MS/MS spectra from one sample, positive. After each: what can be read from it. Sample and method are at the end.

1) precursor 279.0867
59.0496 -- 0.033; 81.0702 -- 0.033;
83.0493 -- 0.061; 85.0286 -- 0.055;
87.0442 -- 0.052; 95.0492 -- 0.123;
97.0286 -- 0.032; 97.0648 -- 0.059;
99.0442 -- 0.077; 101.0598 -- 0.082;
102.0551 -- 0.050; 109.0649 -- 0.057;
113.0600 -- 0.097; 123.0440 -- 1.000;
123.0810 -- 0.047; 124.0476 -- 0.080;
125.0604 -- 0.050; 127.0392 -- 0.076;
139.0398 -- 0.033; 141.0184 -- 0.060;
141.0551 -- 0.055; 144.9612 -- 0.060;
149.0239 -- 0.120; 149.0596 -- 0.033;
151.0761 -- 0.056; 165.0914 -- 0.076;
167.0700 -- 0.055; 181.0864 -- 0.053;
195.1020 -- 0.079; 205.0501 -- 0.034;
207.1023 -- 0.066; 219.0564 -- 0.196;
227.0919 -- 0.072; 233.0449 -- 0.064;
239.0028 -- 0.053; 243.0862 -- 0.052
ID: Tentative formulas, best first: C14H15O6+ (score 0.75, explains 85%). If right, neutral C14H14O6, [M+H]+. If C14H15O6+: peaks explained: 233.0449 C12H9O5+, 207.1023 C12H15O3+, 195.1020 C11H15O3+, 181.0864 C10H13O3+, 167.0700 C9H11O3+, 165.0914 C10H13O2+, 151.0761 C9H11O2+, 149.0239 C8H5O3+, 141.0551 C7H9O3+, 141.0184 C6H5O4+, 127.0392 C6H7O3+, 125.0604 C7H9O2+, 123.0440 C7H7O2+, 113.0600 C6H9O2+, 109.0649 C7H9O+, 101.0598 C5H9O2+, 99.0442 C5H7O2+, 97.0648 C6H9O+, 95.0492 C6H7O+, 87.0442 C4H7O2+, 85.0286 C4H5O2+, 83.0493 C5H7O+. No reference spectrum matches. Eluted at 0.5 min.

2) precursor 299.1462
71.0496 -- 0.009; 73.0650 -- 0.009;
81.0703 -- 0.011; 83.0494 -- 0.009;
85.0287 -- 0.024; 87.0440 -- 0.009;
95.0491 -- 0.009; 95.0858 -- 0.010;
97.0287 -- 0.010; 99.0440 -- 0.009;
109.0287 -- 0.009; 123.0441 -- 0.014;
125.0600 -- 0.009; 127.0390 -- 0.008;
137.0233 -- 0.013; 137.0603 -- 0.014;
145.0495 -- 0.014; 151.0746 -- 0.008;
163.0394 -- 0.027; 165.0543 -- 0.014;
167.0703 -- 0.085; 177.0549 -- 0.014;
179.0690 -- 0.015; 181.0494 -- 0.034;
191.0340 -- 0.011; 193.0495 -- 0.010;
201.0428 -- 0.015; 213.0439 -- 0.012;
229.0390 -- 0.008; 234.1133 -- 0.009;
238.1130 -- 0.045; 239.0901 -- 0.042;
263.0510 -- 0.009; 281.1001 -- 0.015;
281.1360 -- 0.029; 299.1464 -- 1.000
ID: Ion formula probably C13H24NaO6+. A better scan would help confirm this. Eluted at 0.5 min.

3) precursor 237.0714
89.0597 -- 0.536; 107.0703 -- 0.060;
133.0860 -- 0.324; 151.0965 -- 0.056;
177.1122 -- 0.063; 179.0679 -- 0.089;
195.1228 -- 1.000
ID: Low-mass fragments fit 133.0860 C6H13O3+, 107.0703 C4H11O3+, 89.0597 C4H9O2+. Possible markers: 133.0860 (polyethylene glycol unit), 89.0597 (polyethylene glycol unit). No formula scored well. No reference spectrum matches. Eluted at 0.6 min.

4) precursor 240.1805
89.0598 -- 0.612 (C4H9O2+); 90.0631 -- 0.028;
107.0703 -- 0.059 (C4H11O3+ from *OCCOCCO); 133.0860 -- 0.340;
134.0894 -- 0.024; 151.0965 -- 0.058 (C6H15O4+ from *OCCOCCOCCO);
177.1123 -- 0.078 (C8H17O4+); 179.0680 -- 0.097;
195.1228 -- 1.000 (C8H19O5+); 196.1261 -- 0.110
ID: [M+NH4]+ of C10H22O5, probably 3,6,9,12-Tetraoxatetradecan-1-ol, CCOCCOCCOCCOCCO. Likely class: Organooxygen compounds. (p = 0.73). Eluted at 0.6 min.
Ranked candidates for C10H22O5 [M+NH4]+: 3,6,9,12-Tetraoxatetradecan-1-ol, CCOCCOCCOCCOCCO: 73% | other: 27%

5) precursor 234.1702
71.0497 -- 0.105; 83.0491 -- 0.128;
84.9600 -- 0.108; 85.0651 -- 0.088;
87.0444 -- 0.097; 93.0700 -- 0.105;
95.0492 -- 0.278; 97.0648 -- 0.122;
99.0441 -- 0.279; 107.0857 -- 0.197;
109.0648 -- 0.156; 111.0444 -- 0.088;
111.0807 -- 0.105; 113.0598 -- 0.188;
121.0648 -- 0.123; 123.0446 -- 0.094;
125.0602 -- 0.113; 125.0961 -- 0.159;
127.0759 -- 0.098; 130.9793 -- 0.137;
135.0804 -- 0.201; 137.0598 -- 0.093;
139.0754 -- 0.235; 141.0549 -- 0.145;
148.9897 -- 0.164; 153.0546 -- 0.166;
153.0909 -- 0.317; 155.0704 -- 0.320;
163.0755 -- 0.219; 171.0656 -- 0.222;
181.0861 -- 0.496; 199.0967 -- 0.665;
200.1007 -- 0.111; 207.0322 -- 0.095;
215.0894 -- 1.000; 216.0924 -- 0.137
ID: Likely formula C11H20O4 ([M+NH4]+, ion C11H24NO4+). Eluted at 0.6 min.

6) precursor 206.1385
58.0655 -- 0.057; 69.0340 -- 0.037;
69.0703 -- 0.036; 74.0241 -- 0.045;
76.0759 -- 0.569; 79.0545 -- 0.061 (C6H7+);
81.0701 -- 0.257 (C6H9+); 83.0493 -- 0.282 (C5H7O+);
85.0650 -- 0.050 (C5H9O+); 93.0700 -- 0.107 (C7H9+);
95.0492 -- 0.328 (C6H7O+); 97.0649 -- 0.104 (C6H9O+);
101.0598 -- 0.060 (C5H9O2+); 102.0550 -- 0.130;
103.0754 -- 0.036; 109.0648 -- 0.049 (C7H9O+);
111.0443 -- 0.070 (C6H7O2+); 111.0805 -- 0.618 (C7H11O+);
112.0837 -- 0.050; 113.0597 -- 1.000 (C6H9O2+);
114.0631 -- 0.094; 125.0598 -- 0.522 (C7H9O2+);
126.0632 -- 0.042; 129.0547 -- 0.149 (C6H9O3+);
135.0443 -- 0.041; 143.0707 -- 0.085 (C7H11O3+);
153.0548 -- 0.155; 153.0911 -- 0.759 (C9H13O2+);
154.0946 -- 0.086; 170.1176 -- 0.088 (C9H16NO2+);
171.0654 -- 0.971; 171.1015 -- 0.264 (C9H15O3+);
172.0686 -- 0.098; 188.1283 -- 0.192 (C9H18NO3+);
189.0758 -- 0.089; 206.1390 -- 0.348 (precursor)
ID: Ion formula probably C9H20NO4+. (p = 0.81). Eluted at 0.6 min.

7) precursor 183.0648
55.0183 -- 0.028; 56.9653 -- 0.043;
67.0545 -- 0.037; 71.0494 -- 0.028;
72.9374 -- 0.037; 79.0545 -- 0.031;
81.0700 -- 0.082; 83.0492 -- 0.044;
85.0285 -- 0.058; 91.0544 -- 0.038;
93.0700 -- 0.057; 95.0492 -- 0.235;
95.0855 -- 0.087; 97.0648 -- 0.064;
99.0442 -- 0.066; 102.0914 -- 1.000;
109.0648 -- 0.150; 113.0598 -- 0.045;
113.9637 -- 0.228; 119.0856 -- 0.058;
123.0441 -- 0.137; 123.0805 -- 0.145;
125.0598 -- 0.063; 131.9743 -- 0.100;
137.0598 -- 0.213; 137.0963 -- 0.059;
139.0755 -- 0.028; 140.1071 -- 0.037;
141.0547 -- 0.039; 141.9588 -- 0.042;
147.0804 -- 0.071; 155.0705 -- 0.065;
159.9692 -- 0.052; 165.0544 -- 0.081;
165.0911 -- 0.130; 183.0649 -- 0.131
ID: Ion formula C9H11O4+; adduct and structure open. Much of the strong signal is not assigned to this ion. Eluted at 0.6 min.

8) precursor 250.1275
57.0340 -- 0.028; 59.0496 -- 0.169 (C3H7O+);
71.0496 -- 0.061 (C4H7O+); 79.0545 -- 0.026;
81.0702 -- 0.091 (C6H9+); 83.0496 -- 0.093 (C5H7O+);
85.0651 -- 0.027; 95.0493 -- 0.133 (C6H7O+);
95.0856 -- 0.029; 97.0648 -- 0.050 (C6H9O+);
99.0442 -- 0.148 (C5H7O2+); 101.0598 -- 0.026;
105.0702 -- 0.029; 107.0856 -- 0.481 (C8H11+);
108.0890 -- 0.026; 109.0647 -- 0.110 (C7H9O+);
113.0601 -- 0.026; 123.0805 -- 0.088;
125.0601 -- 0.029; 125.0962 -- 1.000 (C8H13O+);
126.0995 -- 0.075; 137.0460 -- 0.078;
137.0600 -- 0.057 (C8H9O2+); 139.0749 -- 0.026;
141.0549 -- 0.077 (C7H9O3+); 143.1069 -- 0.095 (C8H15O2+);
151.0755 -- 0.064 (C9H11O2+); 153.0915 -- 0.028;
155.0701 -- 0.028; 161.0967 -- 0.025;
169.0860 -- 0.093 (C9H13O3+); 179.0704 -- 0.080 (C10H11O3+);
187.0967 -- 0.028; 197.0809 -- 0.131 (C10H13O4+);
215.0918 -- 0.352 (C10H15O5+); 216.0950 -- 0.031
ID: Ion formula probably C10H20NO6+. A better scan would help confirm this. (p = 0.79). Eluted at 0.6 min.

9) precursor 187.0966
55.9348 -- 0.265; 56.9654 -- 0.192;
57.0340 -- 0.186 (C3H5O+); 71.0494 -- 0.340 (C4H7O+);
81.0701 -- 0.886 (C6H9+); 83.0493 -- 0.182 (C5H7O+);
85.0285 -- 0.185 (C4H5O2+); 85.0648 -- 0.175 (C5H9O+);
87.0442 -- 0.194 (C4H7O2+); 95.0492 -- 0.392 (C6H7O+);
95.0856 -- 0.411 (C7H11+); 97.0282 -- 0.164 (C5H5O2+);
97.0648 -- 0.324 (C6H9O+); 99.0442 -- 0.542 (C5H7O2+);
99.0806 -- 0.452 (C6H11O+); 105.0701 -- 0.183 (C8H9+);
109.0284 -- 0.253 (C6H5O2+); 109.0649 -- 0.646 (C7H9O+);
111.0442 -- 0.200 (C6H7O2+); 113.0598 -- 0.177 (C6H9O2+);
123.0445 -- 0.198 (C7H7O2+); 123.0805 -- 0.801;
123.9454 -- 0.227; 127.0390 -- 0.670 (C6H7O3+);
127.0755 -- 0.360 (C7H11O2+); 128.9506 -- 0.161;
137.0233 -- 0.219; 140.0704 -- 0.322;
141.0545 -- 0.329 (C7H9O3+); 141.0910 -- 1.000 (C8H13O2+);
151.0755 -- 0.378 (C9H11O2+); 155.0341 -- 0.436;
163.9403 -- 0.271; 169.0495 -- 0.590;
169.0857 -- 0.295 (C9H13O3+); 181.9504 -- 0.213
ID: Ion formula C9H15O4+; adduct and structure open. A better scan would help confirm this. (p = 0.98). Eluted at 0.6 min.

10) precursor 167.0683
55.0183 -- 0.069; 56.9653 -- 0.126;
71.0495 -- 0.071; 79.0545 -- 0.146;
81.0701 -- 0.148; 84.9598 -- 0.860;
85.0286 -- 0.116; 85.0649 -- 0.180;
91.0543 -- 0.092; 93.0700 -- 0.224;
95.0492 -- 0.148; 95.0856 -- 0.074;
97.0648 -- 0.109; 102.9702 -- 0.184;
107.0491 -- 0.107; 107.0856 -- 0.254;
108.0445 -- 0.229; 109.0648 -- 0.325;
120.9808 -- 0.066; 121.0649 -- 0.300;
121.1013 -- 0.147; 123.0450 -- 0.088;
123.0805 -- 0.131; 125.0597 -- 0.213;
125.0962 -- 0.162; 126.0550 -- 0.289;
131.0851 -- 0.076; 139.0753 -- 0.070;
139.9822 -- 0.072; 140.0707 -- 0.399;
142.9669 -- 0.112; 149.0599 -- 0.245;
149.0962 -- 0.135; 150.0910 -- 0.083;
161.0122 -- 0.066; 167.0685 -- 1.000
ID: Low-mass fragments fit 126.0550 C6H8NO2+, 125.0597 C7H9O2+, 109.0648 C7H9O+, 108.0445 C6H6NO+, 107.0856 C8H11+, 107.0491 C7H7O+, 97.0648 C6H9O+, 95.0856 C7H11+, 95.0492 C6H7O+, 85.0649 C5H9O+, 85.0286 C4H5O2+, 81.0701 C6H9+, 71.0495 C4H7O+, 55.0183 C3H3O+. No formula scored well. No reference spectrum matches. Eluted at 0.6 min.

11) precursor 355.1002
95.0171 -- 0.008; 97.0284 -- 0.030 (C5H5O2+);
101.0601 -- 0.007; 127.0395 -- 0.008;
140.0684 -- 0.158; 177.0146 -- 0.010;
185.0425 -- 0.060 (C6H10NaO5+); 191.0327 -- 0.009;
192.0395 -- 0.248 (C8H9NaO4+•); 193.0470 -- 0.136 (C8H10NaO4+);
194.0808 -- 0.011; 211.0934 -- 0.011 (C9H16NaO4+);
212.0992 -- 0.007; 215.0226 -- 0.017;
225.0415 -- 0.008; 233.0334 -- 0.011;
234.9894 -- 0.010; 324.0814 -- 0.040 (C13H17NaO8+•);
325.0879 -- 0.017; 355.1003 -- 1.000 (precursor)
ID: Likely formula C14H20O9 ([M+Na]+, ion C14H20NaO9+). (p = 0.83). Eluted at 0.6 min.
Ranked candidates for C14H20O9 [M+Na]+: Leonuriside A, COc1cc(O)cc(OC)c1OC1OC(CO)C(O)C(O)C1O: 8% | Koaburaside, COc1cc(OC2OC(CO)C(O)C(O)C2O)cc(OC)c1O: 5% | other: 87%

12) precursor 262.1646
81.0702 -- 0.413 (C6H9+); 83.0492 -- 0.375 (C5H7O+);
93.0699 -- 0.274 (C7H9+); 95.0490 -- 0.473 (C6H7O+);
95.0604 -- 0.234; 97.0648 -- 0.273 (C6H9O+);
99.0439 -- 0.518 (C5H7O2+); 101.0597 -- 0.335 (C5H9O2+);
107.0854 -- 0.230 (C8H11+); 109.0648 -- 0.324 (C7H9O+);
111.0440 -- 0.305 (C6H7O2+); 111.0802 -- 0.224 (C7H11O+);
113.0595 -- 0.256 (C6H9O2+); 121.0645 -- 0.220 (C8H9O+);
125.0597 -- 0.307 (C7H9O2+); 129.0544 -- 0.136 (C6H9O3+);
139.0754 -- 0.231 (C8H11O2+); 151.0753 -- 0.341 (C9H11O2+);
153.0911 -- 0.201 (C9H13O2+); 163.1119 -- 0.292 (C11H15O+);
166.0857 -- 0.130 (C9H12NO2+); 167.0704 -- 0.213 (C9H11O3+);
167.1067 -- 0.420 (C10H15O2+); 170.0413 -- 0.271;
174.1027 -- 0.633; 176.1180 -- 1.000;
179.1066 -- 0.325 (C11H15O2+); 181.0856 -- 0.589 (C10H13O3+);
191.1068 -- 0.540 (C12H15O2+); 197.1170 -- 0.277 (C11H17O3+);
199.0967 -- 0.648 (C10H15O4+); 209.0811 -- 0.129;
209.1174 -- 0.584 (C12H17O3+); 227.0921 -- 0.303;
227.1286 -- 0.233 (C12H19O4+); 245.1016 -- 0.210
ID: Likely formula C12H20O5 ([M+NH4]+, ion C12H24NO5+). A better scan would help confirm this. (p = 0.85). Eluted at 0.6 min.

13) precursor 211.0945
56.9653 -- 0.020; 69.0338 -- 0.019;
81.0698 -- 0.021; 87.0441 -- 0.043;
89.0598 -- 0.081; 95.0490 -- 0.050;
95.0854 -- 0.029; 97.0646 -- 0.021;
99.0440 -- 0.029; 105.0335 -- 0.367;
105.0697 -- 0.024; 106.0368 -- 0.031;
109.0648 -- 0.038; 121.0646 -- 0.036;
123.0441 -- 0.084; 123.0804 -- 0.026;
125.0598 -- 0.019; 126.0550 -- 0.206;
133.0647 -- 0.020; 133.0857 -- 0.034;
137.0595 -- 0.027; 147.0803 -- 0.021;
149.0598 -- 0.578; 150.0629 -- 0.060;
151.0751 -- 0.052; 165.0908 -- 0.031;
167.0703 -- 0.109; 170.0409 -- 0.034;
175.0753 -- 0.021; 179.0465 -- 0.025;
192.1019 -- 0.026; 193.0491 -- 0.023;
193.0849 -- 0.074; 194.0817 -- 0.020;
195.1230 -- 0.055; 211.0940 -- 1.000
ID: Ion formula probably C9H16NaO4+. Another ion of the same compound would help confirm this. Eluted at 0.6 min.

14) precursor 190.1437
56.9653 -- 0.302; 57.0340 -- 0.244 (C3H5O+);
67.0547 -- 0.243 (C5H7+); 69.0339 -- 0.315 (C4H5O+);
71.0494 -- 0.267 (C4H7O+); 73.0286 -- 0.234 (C3H5O2+);
79.0544 -- 0.212 (C6H7+); 81.0700 -- 0.464 (C6H9+);
83.0491 -- 0.348 (C5H7O+); 85.0285 -- 0.275 (C4H5O2+);
85.0650 -- 0.256 (C5H9O+); 87.0443 -- 0.288 (C4H7O2+);
93.0700 -- 0.470 (C7H9+); 95.0491 -- 0.788 (C6H7O+);
97.0649 -- 0.275 (C6H9O+); 99.0440 -- 0.313 (C5H7O2+);
107.0857 -- 0.261 (C8H11+); 109.0648 -- 0.569 (C7H9O+);
111.0805 -- 0.496 (C7H11O+); 113.0599 -- 0.407 (C6H9O2+);
115.0750 -- 0.221 (C6H11O2+); 116.9663 -- 0.311;
121.0649 -- 0.460; 125.0599 -- 0.471;
125.0960 -- 0.241 (C8H13O+); 127.0753 -- 0.416 (C7H11O2+);
135.0805 -- 0.209; 137.0598 -- 0.269;
139.9823 -- 0.633; 145.1011 -- 0.223;
148.0392 -- 0.290; 153.0549 -- 0.227;
153.0914 -- 0.490; 155.0704 -- 0.511;
163.0389 -- 0.208; 167.9772 -- 1.000
ID: Likely formula C9H16O3 ([M+NH4]+, ion C9H20NO3+). (p = 0.88). Eluted at 0.6 min.

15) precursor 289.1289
60.0561 -- 0.095; 123.0442 -- 0.014;
135.0442 -- 0.021; 139.0391 -- 0.013;
159.0806 -- 0.014; 169.0647 -- 0.014;
174.0909 -- 0.018; 212.0707 -- 0.118 (C13H10NO2+);
213.0735 -- 0.019; 214.1054 -- 0.017;
230.0813 -- 0.617 (C13H12NO3+); 231.0848 -- 0.100;
257.1109 -- 0.069; 271.1187 -- 0.098 (C14H15N4O2+);
272.1221 -- 0.013; 289.1292 -- 1.000 (precursor)
ID: Ion formula probably C14H17N4O3+. (p = 0.63). Eluted at 0.6 min.

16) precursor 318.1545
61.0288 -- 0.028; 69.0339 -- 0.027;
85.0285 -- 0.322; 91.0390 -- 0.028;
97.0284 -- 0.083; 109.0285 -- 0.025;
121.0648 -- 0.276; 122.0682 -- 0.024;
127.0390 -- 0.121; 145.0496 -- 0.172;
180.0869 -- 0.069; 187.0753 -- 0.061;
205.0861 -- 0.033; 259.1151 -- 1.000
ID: Ion formula C14H24NO7+; adduct and structure open. Eluted at 0.6 min.

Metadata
Organism: Homo sapiens
Acquired on: Q Exactive
Time: day 14
Method: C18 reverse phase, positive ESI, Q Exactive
Extract: ethanol-water (9:1)
Material: oral cavity swab
